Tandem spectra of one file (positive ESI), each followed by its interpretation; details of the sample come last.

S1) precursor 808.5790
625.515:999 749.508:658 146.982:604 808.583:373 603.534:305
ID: Best ion formula, uncertain: C44H84NNaO8P+. Estimated probability 0.64. Observed at 1254 s.
Fragment ions: 146.982 C2H5NaO4P+; 603.534 C39H71O4+; 749.508 C41H75NaO8P+ loss of C3H9N; 808.583 C44H84NNaO8P+ precursor

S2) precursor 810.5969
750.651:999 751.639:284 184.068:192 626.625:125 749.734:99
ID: Best ion formula, uncertain: C46H85NO8P+. Much of the strong signal is not assigned to this ion. Observed at 1256 s.

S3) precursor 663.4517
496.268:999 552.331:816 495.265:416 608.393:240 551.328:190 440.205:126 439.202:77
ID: [M+H]+ of C42H63O4P, probably Tris(2,4-di-tert-butylphenyl)phosphate, CC(C)(C)c1ccc(OP(=O)(Oc2ccc(C(C)(C)C)cc2C(C)(C)C)Oc2ccc(C(C)(C)C)cc2C(C)(C)C)c(C(C)(C)C)c1. Observed at 1270 s.

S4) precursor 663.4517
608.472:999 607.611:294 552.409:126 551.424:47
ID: The ion is C42H64O4P+. This scan alone may not settle the call. Much of the strong signal is not assigned to this ion. Observed at 1271 s.

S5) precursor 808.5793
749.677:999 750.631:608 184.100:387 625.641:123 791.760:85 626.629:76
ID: Best ion formula, uncertain: C44H84NNaO8P+. This scan alone may not settle the call. Much of the strong signal is not assigned to this ion. Observed at 1271 s.

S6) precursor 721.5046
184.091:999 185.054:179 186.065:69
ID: Best ion formula, uncertain: C38H73O12+. This scan alone may not settle the call. Much of the strong signal is not assigned to this ion. Observed at 1280 s.

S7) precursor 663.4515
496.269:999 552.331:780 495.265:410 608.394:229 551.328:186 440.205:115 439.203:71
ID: [M+H]+ of C42H63O4P, probably Tris(2,4-di-tert-butylphenyl)phosphate, CC(C)(C)c1ccc(OP(=O)(Oc2ccc(C(C)(C)C)cc2C(C)(C)C)Oc2ccc(C(C)(C)C)cc2C(C)(C)C)c(C(C)(C)C)c1. Observed at 1280 s.

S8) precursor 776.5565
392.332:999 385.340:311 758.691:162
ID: The ion is C45H79NO7P+. This scan alone may not settle the call. Observed at 1292 s.

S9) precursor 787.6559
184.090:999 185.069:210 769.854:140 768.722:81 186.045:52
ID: Best ion formula, uncertain: C45H90N2O6P+. What was isolated is the M+2 isotope of that ion. Observed at 1336 s.

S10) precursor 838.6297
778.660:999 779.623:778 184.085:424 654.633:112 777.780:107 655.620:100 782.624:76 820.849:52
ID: Best ion formula, uncertain: C48H89NO8P+. This scan alone may not settle the call. Observed at 1343 s.

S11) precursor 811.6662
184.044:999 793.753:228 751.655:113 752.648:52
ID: Best ion formula, uncertain: C47H92N2O6P+. This scan alone may not settle the call. Observed at 1347 s.

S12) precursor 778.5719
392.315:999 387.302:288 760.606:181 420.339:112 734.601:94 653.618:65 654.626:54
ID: Best ion formula, uncertain: C45H81NO7P+. This scan alone may not settle the call. Estimated probability 0.79. Observed at 1348 s.
Fragment ions: 392.315 C24H42NO3+

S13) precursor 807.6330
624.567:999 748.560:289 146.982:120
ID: A weak lead: SM 40:2;O2, C45H89N2O6P, [M+Na]+. Estimated probability 0.51. Observed at 1348 s.
Fragment ions: 146.982 C2H5NaO4P+; 624.567 C40H75NNaO2+; 748.560 C42H80NNaO6P+ loss of C3H9N

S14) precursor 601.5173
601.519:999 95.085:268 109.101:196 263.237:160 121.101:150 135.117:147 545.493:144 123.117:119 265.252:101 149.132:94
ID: Best ion formula, uncertain: C39H69O4+. Estimated probability 0.85. Observed at 1350 s.
Fragment ions: 95.085 C7H11+; 109.101 C8H13+; 121.101 C9H13+; 123.117 C9H15+; 135.117 C10H15+; 149.132 C11H17+; 263.237 C18H31O+; 265.252 C18H33O+; 545.493 C36H65O3+ loss of C3H4O; 601.519 C39H69O4+ precursor

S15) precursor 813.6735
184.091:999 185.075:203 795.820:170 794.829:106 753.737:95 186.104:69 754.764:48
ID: Best ion formula, uncertain: C47H92N2O6P+. What was isolated is the M+2 isotope of that ion. Observed at 1351 s.

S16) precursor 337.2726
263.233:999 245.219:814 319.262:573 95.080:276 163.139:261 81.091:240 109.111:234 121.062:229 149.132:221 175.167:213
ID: Best ion formula, uncertain: C21H37O3+. Observed at 1353 s.

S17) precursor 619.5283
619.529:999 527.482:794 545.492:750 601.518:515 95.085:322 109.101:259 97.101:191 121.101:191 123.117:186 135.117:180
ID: Ion C39H71O5+, likely [M+H]+ of C39H70O5; structure open. Estimated probability 0.85. Observed at 1355 s.
Fragment ions: 95.085 C7H11+; 97.101 C7H13+; 109.101 C8H13+; 121.101 C9H13+; 123.117 C9H15+; 135.117 C10H15+; 527.482 C36H63O2+ loss of C3H8O3; 545.492 C36H65O3+ loss of C3H6O2; 601.518 C39H69O4+ loss of H2O; 619.529 C39H71O5+ precursor

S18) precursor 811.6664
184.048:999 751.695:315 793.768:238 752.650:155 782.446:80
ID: Best ion formula, uncertain: C47H92N2O6P+. This scan alone may not settle the call. Observed at 1357 s.

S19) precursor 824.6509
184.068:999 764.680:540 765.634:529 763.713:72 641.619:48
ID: Best ion formula, uncertain: C48H91NO7P+. Observed at 1360 s.

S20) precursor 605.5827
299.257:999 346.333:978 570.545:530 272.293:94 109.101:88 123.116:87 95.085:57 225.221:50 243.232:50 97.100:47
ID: Small ions: 123.116 C9H15+, 109.101 C8H13+, 95.085 C7H11+. Observed at 1362 s.

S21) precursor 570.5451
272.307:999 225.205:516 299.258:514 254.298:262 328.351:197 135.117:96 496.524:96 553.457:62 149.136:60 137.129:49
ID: Best ion formula, uncertain: C35H72NO4+. This scan alone may not settle the call. Observed at 1363 s.

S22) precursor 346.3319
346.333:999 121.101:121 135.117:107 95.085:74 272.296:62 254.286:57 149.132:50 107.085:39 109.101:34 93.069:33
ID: Small ions: 135.117 C10H15+, 121.101 C9H13+, 109.101 C8H13+, 107.085 C8H11+, 95.085 C7H11+, 93.069 C7H9+. Observed at 1365 s.

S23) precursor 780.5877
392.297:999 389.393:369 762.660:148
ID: Best ion formula, uncertain: C45H83NO7P+. Observed at 1368 s.

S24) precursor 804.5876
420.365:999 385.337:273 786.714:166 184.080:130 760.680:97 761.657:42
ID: The ion is C47H83NO7P+. This scan alone may not settle the call. Observed at 1370 s.

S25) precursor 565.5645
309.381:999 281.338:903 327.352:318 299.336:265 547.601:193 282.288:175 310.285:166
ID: Best ion formula, uncertain: C36H73N2O2+. This scan alone may not settle the call. Much of the strong signal is not assigned to this ion. Observed at 1372 s.

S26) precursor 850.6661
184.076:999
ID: Probably PC O-42:5, C50H92NO7P, as [M+H]+. This scan alone may not settle the call. Estimated probability 0.75. Observed at 1375 s.
Fragment ions: 184.076 C12H10NO+

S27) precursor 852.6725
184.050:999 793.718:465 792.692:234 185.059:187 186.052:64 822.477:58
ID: Best ion formula, uncertain: C50H93NO7P+. What was isolated is the M+2 isotope of that ion. Observed at 1379 s.

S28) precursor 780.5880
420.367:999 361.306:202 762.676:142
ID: Best ion formula, uncertain: C45H83NO7P+. This scan alone may not settle the call. Observed at 1386 s.

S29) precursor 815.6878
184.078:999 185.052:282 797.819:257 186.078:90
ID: Best ion formula, uncertain: C47H94N2O6P+. What was isolated is the M+2 isotope of that ion. Observed at 1407 s.

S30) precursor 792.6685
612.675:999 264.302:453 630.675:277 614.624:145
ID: The ion is C48H90NO7+. This scan alone may not settle the call. Observed at 1409 s.

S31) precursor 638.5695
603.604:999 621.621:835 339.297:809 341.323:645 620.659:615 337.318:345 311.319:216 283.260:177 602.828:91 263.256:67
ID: Best ion formula, uncertain: C39H76NO5+. Much of the strong signal is not assigned to this ion. Observed at 1413 s.

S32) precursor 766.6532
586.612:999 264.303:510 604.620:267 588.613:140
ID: The ion is C46H88NO7+. This scan alone may not settle the call. Observed at 1414 s.

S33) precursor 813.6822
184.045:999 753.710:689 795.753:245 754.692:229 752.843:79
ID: The ion is C47H94N2O6P+. This scan alone may not settle the call. Observed at 1423 s.

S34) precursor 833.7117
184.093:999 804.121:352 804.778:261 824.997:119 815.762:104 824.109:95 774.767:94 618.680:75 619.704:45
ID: Best ion formula, uncertain: C47H98N2O7P+. This scan alone may not settle the call. Observed at 1423 s.

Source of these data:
Instrument: LTQ Velos ETD
Run type: pooled QC
Method: LC-MS/MS lipidomics positive mode
Data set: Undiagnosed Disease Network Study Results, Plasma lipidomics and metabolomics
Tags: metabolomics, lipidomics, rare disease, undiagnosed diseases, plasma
